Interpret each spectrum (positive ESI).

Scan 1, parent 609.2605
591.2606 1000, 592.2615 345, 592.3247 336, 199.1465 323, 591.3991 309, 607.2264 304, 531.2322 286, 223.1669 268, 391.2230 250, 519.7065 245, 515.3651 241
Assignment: Tentative composition C32H42NaO10+. This scan alone may not settle the call. Confidence 0.55. Eluted at 20.1 min.
Fragment ions: 591.2606 C32H40NaO9+

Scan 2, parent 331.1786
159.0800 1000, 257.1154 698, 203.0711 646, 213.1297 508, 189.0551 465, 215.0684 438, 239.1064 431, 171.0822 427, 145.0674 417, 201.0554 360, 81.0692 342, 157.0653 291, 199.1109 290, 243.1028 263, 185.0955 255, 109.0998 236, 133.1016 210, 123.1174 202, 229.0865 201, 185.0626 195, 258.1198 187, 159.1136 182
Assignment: Reads as calcium adduct ion (CaC15H31O5+). Confidence 0.57. Eluted at 9.1 min.

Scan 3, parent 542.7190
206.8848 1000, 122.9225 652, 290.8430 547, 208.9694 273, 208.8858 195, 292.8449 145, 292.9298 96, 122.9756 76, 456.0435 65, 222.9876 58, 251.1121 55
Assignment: Likely inorganic or metal-containing ion. Confidence 0.80. Eluted at 0.8 min.

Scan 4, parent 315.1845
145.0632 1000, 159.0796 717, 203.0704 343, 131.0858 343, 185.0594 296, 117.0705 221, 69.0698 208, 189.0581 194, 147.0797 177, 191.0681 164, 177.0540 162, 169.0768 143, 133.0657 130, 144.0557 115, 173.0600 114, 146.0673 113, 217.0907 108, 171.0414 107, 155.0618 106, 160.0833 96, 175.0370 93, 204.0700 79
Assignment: Reads as calcium adduct ion (CaC15H31O4+). Confidence 0.62. Eluted at 16.0 min.

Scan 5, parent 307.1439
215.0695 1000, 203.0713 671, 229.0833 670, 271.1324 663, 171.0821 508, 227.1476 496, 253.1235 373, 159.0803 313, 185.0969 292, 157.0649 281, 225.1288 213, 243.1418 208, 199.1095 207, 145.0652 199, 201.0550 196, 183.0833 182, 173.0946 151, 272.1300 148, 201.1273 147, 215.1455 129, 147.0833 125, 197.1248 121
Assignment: Reads as calcium adduct ion (CaC15H25NO3+). Confidence 0.63. Eluted at 9.8 min.

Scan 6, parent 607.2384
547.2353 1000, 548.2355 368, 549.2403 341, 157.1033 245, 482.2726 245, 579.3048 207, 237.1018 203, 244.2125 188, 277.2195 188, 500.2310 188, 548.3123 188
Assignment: Tentative composition C28H40NaO13+. This scan alone may not settle the call. Eluted at 19.7 min.

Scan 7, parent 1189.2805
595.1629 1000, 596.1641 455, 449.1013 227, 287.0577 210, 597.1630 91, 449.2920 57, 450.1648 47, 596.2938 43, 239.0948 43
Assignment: Composition C60H53O26+; not identified further. This ion alone may not settle the call. Some main peaks are unassigned, so the spectrum may be mixed. Eluted at 6.1 min.

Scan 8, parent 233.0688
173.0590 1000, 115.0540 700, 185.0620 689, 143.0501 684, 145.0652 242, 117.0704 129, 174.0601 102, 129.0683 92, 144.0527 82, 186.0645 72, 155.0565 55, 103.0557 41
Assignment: Reads as calcium adduct ion (CaC8H17O5+). Confidence 0.51. Eluted at 13.5 min.

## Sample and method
Organism or sample type: Eremophila acrida
Acquired on: micrOTOF-Q II
Study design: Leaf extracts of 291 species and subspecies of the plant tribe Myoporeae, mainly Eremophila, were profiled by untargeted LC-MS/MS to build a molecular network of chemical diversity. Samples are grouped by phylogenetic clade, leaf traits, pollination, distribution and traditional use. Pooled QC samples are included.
Phylogenetic clade: h12
Material: leaf extract
Setting: eremean
Title: Plant tribe Myoporeae: 291 species and subspecies
